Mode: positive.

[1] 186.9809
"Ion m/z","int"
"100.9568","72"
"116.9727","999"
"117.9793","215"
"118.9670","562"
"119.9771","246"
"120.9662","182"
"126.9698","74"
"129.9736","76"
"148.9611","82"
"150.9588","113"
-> Reads as inorganic or metal-containing ion. Confidence 0.80. Eluted at 669 s.

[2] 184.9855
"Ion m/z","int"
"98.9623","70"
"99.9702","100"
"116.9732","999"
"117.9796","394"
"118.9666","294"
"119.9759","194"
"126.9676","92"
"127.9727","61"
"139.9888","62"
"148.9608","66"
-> Reads as inorganic or metal-containing ion. Confidence 0.80. Eluted at 671 s.

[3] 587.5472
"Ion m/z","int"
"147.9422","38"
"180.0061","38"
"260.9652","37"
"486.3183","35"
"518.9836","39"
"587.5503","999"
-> Reads as inorganic or metal-containing ion. Confidence 0.65. Eluted at 672 s.

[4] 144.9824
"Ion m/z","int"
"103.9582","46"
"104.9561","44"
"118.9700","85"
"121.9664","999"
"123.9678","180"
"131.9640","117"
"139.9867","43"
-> Reads as inorganic or metal-containing ion. Confidence 0.80. Eluted at 673 s.

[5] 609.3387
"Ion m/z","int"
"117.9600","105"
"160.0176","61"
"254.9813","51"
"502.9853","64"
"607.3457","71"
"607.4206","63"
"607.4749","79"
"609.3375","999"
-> Tentative composition C34H50NaO8+. This scan alone may not settle the call. Eluted at 694 s.

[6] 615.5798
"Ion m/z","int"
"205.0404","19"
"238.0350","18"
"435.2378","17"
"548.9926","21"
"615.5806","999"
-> The ion is C38H76N2NaO2+. Another ion of the same compound would help confirm this. Eluted at 712 s.

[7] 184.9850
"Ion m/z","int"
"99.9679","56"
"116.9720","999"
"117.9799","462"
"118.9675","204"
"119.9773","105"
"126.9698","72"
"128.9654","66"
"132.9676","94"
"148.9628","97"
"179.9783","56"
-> Reads as inorganic or metal-containing ion. Confidence 0.80. Eluted at 714 s.

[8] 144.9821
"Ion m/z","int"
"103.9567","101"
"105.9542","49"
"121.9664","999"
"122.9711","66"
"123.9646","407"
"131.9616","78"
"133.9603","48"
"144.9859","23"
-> Reads as inorganic or metal-containing ion. Confidence 0.80. Eluted at 729 s.

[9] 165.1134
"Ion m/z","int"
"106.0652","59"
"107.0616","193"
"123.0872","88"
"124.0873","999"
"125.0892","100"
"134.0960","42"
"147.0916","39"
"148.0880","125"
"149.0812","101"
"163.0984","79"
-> The ion is C8H13N4+. This scan alone may not settle the call. Confidence 0.98. Eluted at 732 s.
Peak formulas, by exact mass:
  149.0812 C7H9N4+ (CH4 lost)
  124.0873 C6H10N3+ (C2H3N lost)
  106.0652 C7H8N+ (CH5N3 lost)

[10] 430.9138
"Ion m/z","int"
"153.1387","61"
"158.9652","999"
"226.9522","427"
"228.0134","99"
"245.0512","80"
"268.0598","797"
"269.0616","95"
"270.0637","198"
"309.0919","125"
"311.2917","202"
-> Reads as salt cluster ion (C6O6F9Na4+). Confidence 0.91. Eluted at 733 s.

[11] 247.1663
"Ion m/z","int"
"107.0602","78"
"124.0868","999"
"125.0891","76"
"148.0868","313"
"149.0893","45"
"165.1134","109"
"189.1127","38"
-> Tentative composition C12H19N6+. Confidence 0.74. Eluted at 734 s.
Peak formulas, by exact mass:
  165.1134 C8H13N4+ (C4H6N2 lost)
  148.0868 C8H10N3+ (C4H9N3 lost)
  124.0868 C6H10N3+
  107.0602 C6H7N2+

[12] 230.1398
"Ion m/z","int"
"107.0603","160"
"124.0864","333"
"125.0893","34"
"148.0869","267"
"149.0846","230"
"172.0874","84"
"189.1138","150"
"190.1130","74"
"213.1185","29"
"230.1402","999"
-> Tentative composition C12H16N5+. Another ion of the same compound would help confirm this. Confidence 0.71. Eluted at 736 s.
Peak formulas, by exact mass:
  230.1402 C12H16N5+ (precursor)
  189.1138 C10H13N4+ (C2H3N lost)
  172.0874 C10H10N3+ (C2H6N2 lost)
  148.0869 C8H10N3+ (C4H6N2 lost)
  124.0864 C6H10N3+
  107.0603 C6H7N2+

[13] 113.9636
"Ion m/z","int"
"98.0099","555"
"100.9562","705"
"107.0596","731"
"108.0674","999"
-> Reads as inorganic or metal-containing ion. This scan alone may not settle the call. Confidence 0.78. Eluted at 741 s.

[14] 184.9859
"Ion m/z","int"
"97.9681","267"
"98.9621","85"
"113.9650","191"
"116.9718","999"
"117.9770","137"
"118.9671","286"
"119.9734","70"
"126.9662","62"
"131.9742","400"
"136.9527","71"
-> Reads as inorganic or metal-containing ion. This scan alone may not settle the call. Confidence 0.77. Eluted at 744 s.

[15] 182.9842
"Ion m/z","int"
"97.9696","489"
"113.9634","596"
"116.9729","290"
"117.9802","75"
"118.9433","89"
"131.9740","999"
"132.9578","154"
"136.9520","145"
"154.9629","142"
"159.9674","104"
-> Reads as inorganic or metal-containing ion. Confidence 0.80. Eluted at 749 s.

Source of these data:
Organism listed for the study: Chordata
Instrument: maXis
Method: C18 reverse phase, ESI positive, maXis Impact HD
Material: feces (bile acid extract)
Animal group: birds
Health: no disease reported
Extract: methanol (100%)
Title: TEST Bile Acids
MassIVE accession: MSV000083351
